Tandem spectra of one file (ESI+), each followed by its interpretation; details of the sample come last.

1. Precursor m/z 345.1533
strong (>30%): 155.070
medium (5-30%): 83.050 [C5H7O+] 111.044 [C6H7O2+] 127.075 [C7H11O2+] 129.091 [C7H13O2+] 156.073 163.027 173.081 [C8H13O4+] 174.072 183.078 207.054 217.107 [C10H17O5+] 233.069 238.096 251.080 277.095 321.122 324.133 345.153 [C16H25O8+ precursor]
weak (<5%): 129.055 152.059 189.043 194.070 216.083 260.110 273.064 282.122 322.125
-> Tentative composition C16H25O8+. RT = 4.3 min

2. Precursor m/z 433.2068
strong (>30%): 155.070 433.206 [C20H33O10+ precursor]
medium (5-30%): 83.050 [C5H7O+] 111.044 [C6H7O2+] 127.075 [C7H11O2+] 156.073 173.081 [C8H13O4+] 217.107 [C10H17O5+] 389.180 [C18H29O9+]
weak (<5%): 101.060 113.060 129.055 218.110 261.133 345.154 390.184
-> Tentatively 1,4,7,14,17,20-hexaoxacyclohexacosane-8,13,21,26-tetrone, O=C1CCCCC(=O)OCCOCCOC(=O)CCCCC(=O)OCCOCCO1 (C20H32O10, [M+H]+). Class: Carboxylic acids and derivatives. RT = 4.3 min.
Possible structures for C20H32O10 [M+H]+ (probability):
1,4,7,14,17,20-hexaoxacyclohexacosane-8,13,21,26-tetrone, O=C1CCCCC(=O)OCCOCCOC(=O)CCCCC(=O)OCCOCCO1, p=0.67
none of these, p=0.33

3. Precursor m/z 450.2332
strong (>30%): 155.070 433.206 [C20H33O10+]
medium (5-30%): 111.044 [C6H7O2+] 156.073 173.081 [C8H13O4+] 217.107 [C10H17O5+] 236.080 389.180 [C18H29O9+] 434.210
weak (<5%): 83.050 [C5H7O+] 127.075 129.055 174.084 199.096 218.110 261.133 345.154 390.183 435.212
-> Likely 1,4,7,14,17,20-hexaoxacyclohexacosane-8,13,21,26-tetrone, O=C1CCCCC(=O)OCCOCCOC(=O)CCCCC(=O)OCCOCCO1 (C20H32O10, [M+NH4]+). Class: Carboxylic acids and derivatives. RT = 4.3 min.
Possible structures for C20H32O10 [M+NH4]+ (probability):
1,4,7,14,17,20-hexaoxacyclohexacosane-8,13,21,26-tetrone, O=C1CCCCC(=O)OCCOCCOC(=O)CCCCC(=O)OCCOCCO1, p=0.74
none of these, p=0.26

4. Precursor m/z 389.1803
strong (>30%): 155.070 173.081 [C8H13O4+] 389.180 [C18H29O9+ precursor]
medium (5-30%): 83.050 [C5H7O+] 111.044 [C6H7O2+] 127.075 [C7H11O2+] 156.073 217.107 [C10H17O5+] 345.154 [C16H25O8+]
weak (<5%): 83.086 101.060 113.060 129.055 149.023 174.084 199.096 218.110 261.133 [C12H21O6+]
-> Tentatively 1,4,7,14,17-pentaoxacyclotricosane-8,13,18,23-tetrone, O=C1CCCCC(=O)OCCOC(=O)CCCCC(=O)OCCOCCO1 or a related isomer (C18H28O9, [M+H]+). RT = 4.3 min.
Possible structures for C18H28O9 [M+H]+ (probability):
1,4,7,14,17-pentaoxacyclotricosane-8,13,18,23-tetrone, O=C1CCCCC(=O)OCCOC(=O)CCCCC(=O)OCCOCCO1, p=0.38
none of these, p=0.62

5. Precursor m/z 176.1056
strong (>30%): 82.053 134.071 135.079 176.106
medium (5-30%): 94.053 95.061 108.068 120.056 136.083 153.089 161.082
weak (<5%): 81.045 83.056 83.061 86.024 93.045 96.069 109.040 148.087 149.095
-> Fragments with one fitting formula: 83.061 C4H7N2+. No formula scored well. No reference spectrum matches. RT = 4.4 min

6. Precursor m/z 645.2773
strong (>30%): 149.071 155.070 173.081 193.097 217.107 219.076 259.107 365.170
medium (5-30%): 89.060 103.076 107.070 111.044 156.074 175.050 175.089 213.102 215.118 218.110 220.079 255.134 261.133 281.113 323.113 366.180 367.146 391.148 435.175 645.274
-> Fragments with one fitting formula: 107.070 C4H11O3+, 89.060 C4H9O2+. No formula scored well. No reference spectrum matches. RT = 4.4 min

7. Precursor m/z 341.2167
strong (>30%): 89.060 [C4H9O2+] 103.076 [C5H11O2+] 133.086
medium (5-30%): 104.080 147.101 [C7H15O3+] 177.112 [C8H17O4+] 192.077
weak (<5%): 90.064 107.072 134.090 149.073 155.072 163.030 209.106 219.079
-> Tentatively COCCOCCOCCOCCOCCOCCOCCO or a related isomer (C15H32O8, [M+H]+). Class: Organooxygen compounds. RT = 4.4 min.
Possible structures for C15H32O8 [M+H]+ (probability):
COCCOCCOCCOCCOCCOCCOCCO, p=0.50
none of these, p=0.50

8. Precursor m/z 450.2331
strong (>30%): 155.070 433.206 [C20H33O10+]
medium (5-30%): 111.044 [C6H7O2+] 156.073 173.081 [C8H13O4+] 217.107 [C10H17O5+] 236.080 389.180 [C18H29O9+] 434.210
weak (<5%): 83.050 127.075 129.055 174.084 199.096 218.110 261.133 345.154 390.183 435.212
-> Likely 1,4,7,14,17,20-hexaoxacyclohexacosane-8,13,21,26-tetrone, O=C1CCCCC(=O)OCCOCCOC(=O)CCCCC(=O)OCCOCCO1 (C20H32O10, [M+NH4]+). Class: Carboxylic acids and derivatives. RT = 4.4 min.
Possible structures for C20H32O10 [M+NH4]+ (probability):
1,4,7,14,17,20-hexaoxacyclohexacosane-8,13,21,26-tetrone, O=C1CCCCC(=O)OCCOCCOC(=O)CCCCC(=O)OCCOCCO1, p=0.74
none of these, p=0.26

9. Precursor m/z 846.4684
strong (>30%): 89.060 [C4H9O2+] 155.070 173.081 [C8H13O4+]
medium (5-30%): 83.050 [C5H7O+] 111.044 [C6H7O2+] 129.055 [C6H9O3+] 133.086 137.060 [C8H9O2+] 156.073 181.086 [C10H13O3+] 199.096 [C10H15O4+] 217.107 [C10H17O5+] 261.133 [C12H21O6+] 389.180 [C18H29O9+] 433.206 [C20H33O10+] 477.232 [C22H37O11+] 846.468 [C38H72NO19+ precursor]
weak (<5%): 87.045 [C4H7O2+] 101.060 109.065 [C7H9O+] 127.075 [C7H11O2+] 174.084 177.112 218.110 305.159 [C14H25O7+] 521.259 [C24H41O12+] 565.285 829.441
-> Tentative composition C38H72NO19+. RT = 4.4 min

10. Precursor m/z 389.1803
strong (>30%): 155.070 173.081 [C8H13O4+] 389.180 [C18H29O9+ precursor]
medium (5-30%): 83.050 [C5H7O+] 111.044 [C6H7O2+] 127.075 [C7H11O2+] 156.073 217.107 [C10H17O5+]
weak (<5%): 83.086 101.060 113.060 129.055 [C6H9O3+] 149.023 [C8H5O3+] 174.084 199.096 218.110 261.133 345.154 [C16H25O8+]
-> Tentatively 1,4,7,14,17-pentaoxacyclotricosane-8,13,18,23-tetrone, O=C1CCCCC(=O)OCCOC(=O)CCCCC(=O)OCCOCCO1 or a related isomer (C18H28O9, [M+H]+). RT = 4.4 min.
Possible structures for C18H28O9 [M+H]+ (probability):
1,4,7,14,17-pentaoxacyclotricosane-8,13,18,23-tetrone, O=C1CCCCC(=O)OCCOC(=O)CCCCC(=O)OCCOCCO1, p=0.38
none of these, p=0.62

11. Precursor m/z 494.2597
strong (>30%): 155.070 433.207 [C20H33O10+]
medium (5-30%): 89.060 [C4H9O2+] 103.076 [C5H11O2+] 111.044 [C6H7O2+] 156.073 173.081 [C8H13O4+] 217.107 [C10H17O5+] 389.180 [C18H29O9+] 434.210 477.233 [C22H37O11+]
weak (<5%): 83.050 [C5H7O+] 127.077 129.056 133.088 147.103 174.086 199.099 218.113 259.079 261.133 [C12H21O6+] 345.160 390.191 433.121 433.150 435.221 478.238
-> C22H40NO11+; most likely C22H36O11 as [M+NH4]+. No structure assigned. Class: Carboxylic acids and derivatives. RT = 4.4 min.
Possible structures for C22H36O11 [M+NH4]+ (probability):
O=C1CCCCC(=O)OCCOCCOC(=O)CCCCC(=O)OCCOCCOCCO1 (in silico), p=0.09
O=C1CCCCC(=O)OCCOC(=O)CCCCC(=O)OCCOCCOCCOCCO1 (in silico), p=0.03
none of these, p=0.88

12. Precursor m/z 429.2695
strong (>30%): 89.060 [C4H9O2+] 103.076 [C5H11O2+] 133.065 [C9H9O+] 133.086 155.070 236.080
medium (5-30%): 87.044 [C4H7O2+] 111.044 [C6H7O2+] 134.068 147.101 [C7H15O3+] 163.030 177.114 214.085 273.064
weak (<5%): 90.064 104.080 105.071 107.071 125.061 129.056 134.091 156.075 173.082 181.064 217.110 237.087 291.079
-> C19H41O10+; most likely C19H40O10 as [M+H]+. No structure assigned. Class: Organooxygen compounds. RT = 4.4 min.
Possible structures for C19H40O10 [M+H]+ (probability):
nonaethylene glycol monomethyl ether, COCCOCCOCCOCCOCCOCCOCCOCCOCCO, p=0.23
none of these, p=0.77

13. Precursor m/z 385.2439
strong (>30%): 89.060 [C4H9O2+] 103.076 [C5H11O2+] 133.086
medium (5-30%): 87.045 [C4H7O2+] 147.101 [C7H15O3+] 155.072 177.112 [C8H17O4+]
weak (<5%): 90.064 100.053 104.080 111.046 148.106
-> Tentatively COCCOCCOCCOCCOCCOCCOCCOCCO (C17H36O9, [M+H]+). Class: Organooxygen compounds. RT = 4.4 min.
Possible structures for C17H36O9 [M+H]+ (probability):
COCCOCCOCCOCCOCCOCCOCCOCCO, p=0.53
none of these, p=0.47

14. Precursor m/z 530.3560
strong (>30%): 103.076 [C5H11O2+]
medium (5-30%): 87.045 [C4H7O2+] 89.060 [C4H9O2+] 100.076 104.079 117.092 123.093 129.091 [C7H13O2+] 133.086 147.101 [C7H15O3+] 149.071 155.070 158.118 [C8H16NO2+] 173.081 [C8H13O4+] 248.143 [C18H18N+] 315.109 316.117 530.357 [C24H52NO11+ precursor]
weak (<5%): 85.066 [C5H9O+] 99.045 173.119 177.114 206.090 217.110 219.079 222.163 297.139 433.213
-> Tentative composition C24H52NO11+. RT = 4.4 min

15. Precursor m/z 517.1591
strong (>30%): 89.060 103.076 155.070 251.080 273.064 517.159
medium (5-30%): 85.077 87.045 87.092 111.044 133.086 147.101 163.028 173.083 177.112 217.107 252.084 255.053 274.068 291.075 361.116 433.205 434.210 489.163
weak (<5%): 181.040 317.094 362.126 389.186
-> Losses from the precursor: CO to 489.163. Fragments with one fitting formula: 89.060 C4H9O2+, 87.092 C4H11N2+, 87.045 C4H7O2+, 85.077 C4H9N2+. Candidate ion formulas, none certain: C26H26N2NaO8+ 0.08. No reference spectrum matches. RT = 4.4 min

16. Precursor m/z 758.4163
strong (>30%): 155.070 173.081 [C8H13O4+] 217.107 [C10H17O5+]
medium (5-30%): 89.060 [C4H9O2+] 111.044 [C6H7O2+] 129.055 [C6H9O3+] 133.086 137.060 [C8H9O2+] 156.073 199.096 [C10H15O4+] 261.133 [C12H21O6+] 305.159 [C14H25O7+] 389.180 [C18H29O9+] 433.207 [C20H33O10+] 477.232 [C22H37O11+] 521.258 [C24H41O12+] 741.389 [C34H61O17+] 758.416 [C34H64NO17+ precursor]
weak (<5%): 83.050 [C5H7O+] 109.065 [C7H9O+] 127.075 [C7H11O2+] 174.084 177.112 181.086 [C10H13O3+] 218.110 345.154 565.285 742.392
-> Tentative composition C34H64NO17+. RT = 4.4 min

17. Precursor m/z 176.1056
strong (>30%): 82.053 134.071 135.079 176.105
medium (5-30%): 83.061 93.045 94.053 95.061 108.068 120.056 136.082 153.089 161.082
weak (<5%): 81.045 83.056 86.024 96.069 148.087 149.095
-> No formula scored well. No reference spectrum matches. RT = 4.5 min

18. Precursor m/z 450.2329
strong (>30%): 155.070 433.206 [C20H33O10+]
medium (5-30%): 111.044 [C6H7O2+] 156.073 173.081 [C8H13O4+] 217.107 [C10H17O5+] 236.080 389.180 [C18H29O9+] 434.210
weak (<5%): 83.050 [C5H7O+] 127.075 129.055 174.084 199.096 218.110 261.133 345.153 390.183 435.212
-> Likely 1,4,7,14,17,20-hexaoxacyclohexacosane-8,13,21,26-tetrone, O=C1CCCCC(=O)OCCOCCOC(=O)CCCCC(=O)OCCOCCO1 (C20H32O10, [M+NH4]+). Class: Carboxylic acids and derivatives. RT = 4.5 min.
Possible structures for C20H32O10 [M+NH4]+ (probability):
1,4,7,14,17,20-hexaoxacyclohexacosane-8,13,21,26-tetrone, O=C1CCCCC(=O)OCCOCCOC(=O)CCCCC(=O)OCCOCCO1, p=0.74
none of these, p=0.26

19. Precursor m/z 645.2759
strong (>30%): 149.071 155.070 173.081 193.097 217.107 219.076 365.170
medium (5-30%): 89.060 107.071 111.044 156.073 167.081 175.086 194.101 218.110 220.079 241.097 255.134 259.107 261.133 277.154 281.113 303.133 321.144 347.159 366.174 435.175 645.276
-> Fragments with one fitting formula: 107.071 C4H11O3+, 89.060 C4H9O2+. No formula scored well. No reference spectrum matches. RT = 4.5 min

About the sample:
Sample origin: Homo sapiens
Instrument: Q Exactive
Preparation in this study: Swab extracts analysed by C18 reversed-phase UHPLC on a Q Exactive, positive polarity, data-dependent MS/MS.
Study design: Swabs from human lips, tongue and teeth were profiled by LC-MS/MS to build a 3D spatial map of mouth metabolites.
Material: mouth swab
Method: C18 RP-UHPLC, Q Exactive, positive mode
Dataset: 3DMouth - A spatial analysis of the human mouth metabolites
